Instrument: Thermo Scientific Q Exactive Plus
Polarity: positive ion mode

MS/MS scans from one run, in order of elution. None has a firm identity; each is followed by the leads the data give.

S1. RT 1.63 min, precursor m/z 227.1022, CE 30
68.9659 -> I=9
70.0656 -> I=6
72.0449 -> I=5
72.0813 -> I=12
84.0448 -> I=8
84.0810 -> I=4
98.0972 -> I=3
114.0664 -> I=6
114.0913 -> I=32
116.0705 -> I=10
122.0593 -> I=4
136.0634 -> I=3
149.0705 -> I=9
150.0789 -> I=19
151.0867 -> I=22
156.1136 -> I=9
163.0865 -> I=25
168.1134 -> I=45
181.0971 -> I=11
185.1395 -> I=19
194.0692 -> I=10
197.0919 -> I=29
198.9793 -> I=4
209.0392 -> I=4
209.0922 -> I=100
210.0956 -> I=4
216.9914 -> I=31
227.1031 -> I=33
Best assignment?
Best ion formula, uncertain: C10H15N2O4+. (p = 0.87).
Peak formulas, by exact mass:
- m/z 70.0656 C4H8N+
- m/z 72.0449 C3H6NO+
- m/z 72.0813 C4H10N+
- m/z 84.0448 C4H6NO+
- m/z 84.0810 C5H10N+
- m/z 114.0913 C6H12NO+
- m/z 116.0705 C5H10NO2+
- m/z 149.0705 C8H9N2O+ loss of C2H6O3
- m/z 150.0789 C8H10N2O+•
- m/z 151.0867 C8H11N2O+ loss of C2H4O3
- m/z 163.0865 C9H11N2O+ loss of CH2O2 + H2O
- m/z 181.0971 C9H13N2O2+ loss of CH2O2
- m/z 197.0919 C9H13N2O3+ loss of CH2O
- m/z 209.0922 C10H13N2O3+ loss of H2O
- m/z 227.1031 C10H15N2O4+ precursor

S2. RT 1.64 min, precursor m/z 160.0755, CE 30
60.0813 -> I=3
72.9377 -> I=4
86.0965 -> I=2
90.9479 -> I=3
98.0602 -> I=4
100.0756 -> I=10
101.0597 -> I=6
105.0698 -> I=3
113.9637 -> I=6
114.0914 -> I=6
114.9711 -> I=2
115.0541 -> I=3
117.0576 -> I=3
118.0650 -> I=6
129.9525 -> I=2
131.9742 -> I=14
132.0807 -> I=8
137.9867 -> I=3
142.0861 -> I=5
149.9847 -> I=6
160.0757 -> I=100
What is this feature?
Best ion formula, uncertain: C10H10NO+.

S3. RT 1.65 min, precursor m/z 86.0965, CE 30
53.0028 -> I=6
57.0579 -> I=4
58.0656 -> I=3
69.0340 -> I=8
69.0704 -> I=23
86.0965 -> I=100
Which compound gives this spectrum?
C5H12N+; most likely C5H11N as [M+H]+. No structure assigned. (p = 0.87).
Chance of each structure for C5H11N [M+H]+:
- Piperidine, C1CCNCC1, p=0.20
- 3-methylbutan-1-imine, CC(C)CC=N, p=0.10
- 2-methylbutan-1-imine, CCC(C)C=N, p=0.04
- other, p=0.66
Peak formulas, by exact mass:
- m/z 58.0656 C3H8N+ loss of C2H4
- m/z 69.0704 C5H9+ loss of NH3
- m/z 86.0965 C5H12N+ precursor

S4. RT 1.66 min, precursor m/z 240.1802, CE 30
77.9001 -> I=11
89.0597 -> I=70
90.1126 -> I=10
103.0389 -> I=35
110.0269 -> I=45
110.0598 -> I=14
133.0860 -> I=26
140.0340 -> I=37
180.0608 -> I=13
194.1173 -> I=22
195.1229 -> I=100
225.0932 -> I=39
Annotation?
C10H26NO5+; most likely C10H22O5 as [M+NH4]+. No structure assigned. Class: Organooxygen compounds. A better scan would help confirm this. (p = 0.88).
Chance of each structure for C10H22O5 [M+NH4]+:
- 3,6,9,12-Tetraoxatetradecan-1-ol, CCOCCOCCOCCOCCO, p=0.39
- other, p=0.61
Peak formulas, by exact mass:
- m/z 89.0597 C4H9O2+
- m/z 103.0389 C4H7O3+
- m/z 195.1229 C8H19O5+ loss of C2H7N

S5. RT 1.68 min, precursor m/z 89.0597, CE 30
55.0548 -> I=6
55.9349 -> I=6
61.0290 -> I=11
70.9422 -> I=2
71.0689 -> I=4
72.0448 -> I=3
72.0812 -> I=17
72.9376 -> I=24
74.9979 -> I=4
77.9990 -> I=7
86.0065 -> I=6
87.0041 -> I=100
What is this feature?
Composition C4H9O2+; not identified further. A better scan would help confirm this. Some main peaks are unassigned, so the spectrum may be mixed. The spectrum may be mixed.

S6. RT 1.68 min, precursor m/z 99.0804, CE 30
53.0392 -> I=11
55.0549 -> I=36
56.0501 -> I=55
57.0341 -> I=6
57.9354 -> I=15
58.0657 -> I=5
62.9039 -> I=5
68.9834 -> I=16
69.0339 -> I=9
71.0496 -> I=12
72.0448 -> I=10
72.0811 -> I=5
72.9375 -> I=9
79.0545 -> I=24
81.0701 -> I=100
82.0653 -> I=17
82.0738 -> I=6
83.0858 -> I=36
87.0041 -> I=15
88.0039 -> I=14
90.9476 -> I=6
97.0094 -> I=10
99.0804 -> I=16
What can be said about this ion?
C6H11O+; most likely C6H10O as [M+H]+. No structure assigned. The spectrum may be mixed.

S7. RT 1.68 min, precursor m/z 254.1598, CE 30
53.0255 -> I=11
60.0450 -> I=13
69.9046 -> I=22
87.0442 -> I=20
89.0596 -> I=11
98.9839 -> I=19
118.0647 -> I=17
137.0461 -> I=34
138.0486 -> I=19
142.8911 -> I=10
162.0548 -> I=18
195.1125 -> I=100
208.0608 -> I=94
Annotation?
C11H20N5O2+; most likely C11H19N5O2 as [M+H]+. No structure assigned. Class: Carboxylic acids and derivatives. A better scan would help confirm this. (p = 0.89).
Chance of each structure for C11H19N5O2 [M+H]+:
- Verpacamide A, NC(N)=NCCCC1NC(=O)C2CCCN2C1=O, p=0.41
- other, p=0.59
Peak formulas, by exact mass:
- m/z 60.0450 C2H6NO+
- m/z 87.0442 C4H7O2+
- m/z 118.0647 C8H8N+
- m/z 137.0461 C5H5N4O+
- m/z 195.1125 C10H15N2O2+ loss of CH5N3

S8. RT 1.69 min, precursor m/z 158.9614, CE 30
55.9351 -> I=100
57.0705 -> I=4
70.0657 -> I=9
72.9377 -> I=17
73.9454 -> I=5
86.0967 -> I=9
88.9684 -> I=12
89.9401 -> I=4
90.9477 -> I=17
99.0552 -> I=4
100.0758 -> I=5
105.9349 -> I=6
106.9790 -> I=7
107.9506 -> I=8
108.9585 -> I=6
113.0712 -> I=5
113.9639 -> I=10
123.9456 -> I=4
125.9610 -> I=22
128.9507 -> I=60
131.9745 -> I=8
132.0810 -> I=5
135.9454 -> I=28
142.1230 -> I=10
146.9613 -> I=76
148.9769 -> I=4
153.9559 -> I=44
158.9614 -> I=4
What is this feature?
Reads as inorganic or metal-containing ion. (p = 0.80)

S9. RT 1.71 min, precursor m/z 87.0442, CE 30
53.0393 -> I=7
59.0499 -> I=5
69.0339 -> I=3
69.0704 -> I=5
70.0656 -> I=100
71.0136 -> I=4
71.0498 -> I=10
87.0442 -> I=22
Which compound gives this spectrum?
Fragments with one fitting formula: 71.0498 C4H7O+, 53.0393 C4H5+. The spectrum may be mixed.

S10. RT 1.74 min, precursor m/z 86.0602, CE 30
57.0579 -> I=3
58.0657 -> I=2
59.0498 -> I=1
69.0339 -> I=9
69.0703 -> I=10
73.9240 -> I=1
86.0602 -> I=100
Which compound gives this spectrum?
C4H8NO+; most likely C4H7NO as [M+H]+. No structure assigned. (p = 0.93) The spectrum may be mixed.
Chance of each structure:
- 2-Pyrrolidinone, OC1=NCCC1 as [M+H]+, p=0.12
- gamma-Aminobutyric acid, NCCCC(=O)O as [M+H-H2O]+, p=0.04
- other, p=0.84
Peak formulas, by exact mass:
- m/z 58.0657 C3H8N+ loss of CO
- m/z 59.0498 C3H7O+ loss of HCN
- m/z 69.0339 C4H5O+ loss of NH3
- m/z 86.0602 C4H8NO+ precursor

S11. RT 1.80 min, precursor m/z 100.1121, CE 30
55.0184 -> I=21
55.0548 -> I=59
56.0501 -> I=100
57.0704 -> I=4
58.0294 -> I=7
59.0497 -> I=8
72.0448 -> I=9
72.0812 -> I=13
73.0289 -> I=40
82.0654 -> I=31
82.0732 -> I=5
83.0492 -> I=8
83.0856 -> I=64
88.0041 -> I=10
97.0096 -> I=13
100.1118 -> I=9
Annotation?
C6H14N+; most likely C6H13N as [M+H]+. No structure assigned. A better scan would help confirm this. (p = 0.93) The spectrum may be mixed.
Chance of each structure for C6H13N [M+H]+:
- Cyclohexylamine, NC1CCCCC1, p=0.19
- 4-Methylpiperidine, CC1CCNCC1, p=0.08
- Hexamethyleneimine, C1CCCNCC1, p=0.03
- other, p=0.70
Peak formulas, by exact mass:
- m/z 55.0548 C4H7+ loss of C2H7N
- m/z 56.0501 C3H6N+ loss of C3H8
- m/z 57.0704 C4H9+ loss of C2H5N
- m/z 72.0812 C4H10N+ loss of C2H4
- m/z 83.0856 C6H11+ loss of NH3
- m/z 100.1118 C6H14N+ precursor

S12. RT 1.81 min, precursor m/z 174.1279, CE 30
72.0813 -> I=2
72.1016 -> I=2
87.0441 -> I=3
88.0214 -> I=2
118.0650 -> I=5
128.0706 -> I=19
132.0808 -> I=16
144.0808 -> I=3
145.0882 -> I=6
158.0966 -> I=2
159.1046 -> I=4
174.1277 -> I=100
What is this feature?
C12H16N+; most likely C12H15N as [M+H]+. No structure assigned. (p = 0.84).
Chance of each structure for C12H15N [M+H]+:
- 2,2,4-Trimethyl-1,2-dihydroquinoline, CC1=CC(C)(C)Nc2ccccc21, p=0.19
- other, p=0.81
Peak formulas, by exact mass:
- m/z 72.0813 C4H10N+
- m/z 118.0650 C8H8N+ loss of C4H8
- m/z 132.0808 C9H10N+ loss of C3H6
- m/z 144.0808 C10H10N+ loss of C2H6
- m/z 145.0882 C10H11N+•
- m/z 158.0966 C11H12N+ loss of CH4
- m/z 159.1046 C11H13N+•
- m/z 174.1277 C12H16N+ precursor

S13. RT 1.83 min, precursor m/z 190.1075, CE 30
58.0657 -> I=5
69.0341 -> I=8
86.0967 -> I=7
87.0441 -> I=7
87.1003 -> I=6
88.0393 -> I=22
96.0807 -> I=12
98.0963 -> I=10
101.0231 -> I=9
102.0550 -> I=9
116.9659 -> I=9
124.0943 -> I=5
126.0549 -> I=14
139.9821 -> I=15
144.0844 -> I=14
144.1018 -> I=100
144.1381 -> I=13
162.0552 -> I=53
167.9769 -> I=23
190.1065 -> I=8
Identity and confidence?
Best ion formula, uncertain: C8H16NO4+. This spectrum alone may not be enough to confirm it. (p = 0.80).
Peak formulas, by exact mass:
- m/z 58.0657 C3H8N+
- m/z 69.0341 C4H5O+
- m/z 86.0967 C5H12N+
- m/z 87.0441 C4H7O2+
- m/z 88.0393 C3H6NO2+
- m/z 96.0807 C6H10N+ loss of C2H6O4
- m/z 98.0963 C6H12N+ loss of C2H4O4
- m/z 101.0231 C4H5O3+ loss of C4H11NO
- m/z 102.0550 C4H8NO2+ loss of C4H8O2
- m/z 126.0549 C6H8NO2+ loss of C2H8O2
- m/z 144.1018 C7H14NO2+ loss of CH2O2
- m/z 190.1065 C8H16NO4+ precursor

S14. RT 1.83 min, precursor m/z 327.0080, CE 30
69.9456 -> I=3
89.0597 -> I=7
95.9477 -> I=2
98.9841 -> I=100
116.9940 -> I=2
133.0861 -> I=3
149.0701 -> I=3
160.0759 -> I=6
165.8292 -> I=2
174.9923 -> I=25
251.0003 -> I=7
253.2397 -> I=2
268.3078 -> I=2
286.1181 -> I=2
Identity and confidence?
Best ion formula, uncertain: C9H19Cl3O4P+. (p = 0.80).
Chance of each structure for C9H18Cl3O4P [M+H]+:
- Tris(2-chloropropyl) phosphate, CC(Cl)COP(=O)(OCC(C)Cl)OCC(C)Cl, p=0.19
- Tris(1-chloro-2-propyl)phosphate, CC(CCl)OP(=O)(OC(C)CCl)OC(C)CCl, p=0.17
- bis(1-chloropropan-2-yl) 2-chloropropyl phosphate, CC(Cl)COP(=O)(OC(C)CCl)OC(C)CCl, p=0.06
- 1-chloropropan-2-yl bis(2-chloropropyl) phosphate, CC(Cl)COP(=O)(OCC(C)Cl)OC(C)CCl, p=0.04
- Tris(3-chloropropyl) phosphate, O=P(OCCCCl)(OCCCCl)OCCCCl, p=0.04
- other, p=0.50

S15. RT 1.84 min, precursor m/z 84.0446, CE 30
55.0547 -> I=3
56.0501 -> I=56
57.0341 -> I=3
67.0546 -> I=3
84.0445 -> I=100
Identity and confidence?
C4H6NO+; most likely C4H5NO as [M+H]+. No structure assigned. A better scan would help confirm this. (p = 0.75) The spectrum may be mixed.
Peak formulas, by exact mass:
- m/z 56.0501 C3H6N+ loss of CO
- m/z 57.0341 C3H5O+ loss of HCN
- m/z 84.0445 C4H6NO+ precursor

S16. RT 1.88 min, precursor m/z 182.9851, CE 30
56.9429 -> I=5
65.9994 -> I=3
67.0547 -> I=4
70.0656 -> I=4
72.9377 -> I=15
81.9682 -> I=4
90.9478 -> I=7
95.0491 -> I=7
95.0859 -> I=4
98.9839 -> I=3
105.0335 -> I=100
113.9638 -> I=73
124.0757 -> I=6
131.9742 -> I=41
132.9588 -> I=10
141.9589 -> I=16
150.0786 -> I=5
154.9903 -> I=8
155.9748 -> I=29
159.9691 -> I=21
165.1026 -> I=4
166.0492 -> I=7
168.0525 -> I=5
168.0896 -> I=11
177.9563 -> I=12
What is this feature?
Reads as inorganic or metal-containing ion. (p = 0.80)

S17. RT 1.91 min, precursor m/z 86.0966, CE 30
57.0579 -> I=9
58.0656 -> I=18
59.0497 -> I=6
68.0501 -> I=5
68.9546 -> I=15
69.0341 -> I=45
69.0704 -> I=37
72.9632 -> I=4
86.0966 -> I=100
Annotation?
C5H12N+; most likely C5H11N as [M+H]+. No structure assigned.

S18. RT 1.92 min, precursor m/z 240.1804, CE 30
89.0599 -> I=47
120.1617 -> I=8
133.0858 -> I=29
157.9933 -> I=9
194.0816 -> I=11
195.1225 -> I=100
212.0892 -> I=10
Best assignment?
[M+NH4]+ of C10H22O5, probably 3,6,9,12-Tetraoxatetradecan-1-ol, CCOCCOCCOCCOCCO. Class: Organooxygen compounds. (p = 0.71).
Chance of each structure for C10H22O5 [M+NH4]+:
- 3,6,9,12-Tetraoxatetradecan-1-ol, CCOCCOCCOCCOCCO, p=0.71
- other, p=0.29
Peak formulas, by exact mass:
- m/z 89.0599 C4H9O2+
- m/z 195.1225 C8H19O5+ loss of C2H7N

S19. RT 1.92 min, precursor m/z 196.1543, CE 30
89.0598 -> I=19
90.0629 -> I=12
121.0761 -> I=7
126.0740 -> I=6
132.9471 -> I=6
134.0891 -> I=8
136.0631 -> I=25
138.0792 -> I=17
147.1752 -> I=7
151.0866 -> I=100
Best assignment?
Fragments with one fitting formula: 121.0761 C7H9N2+.
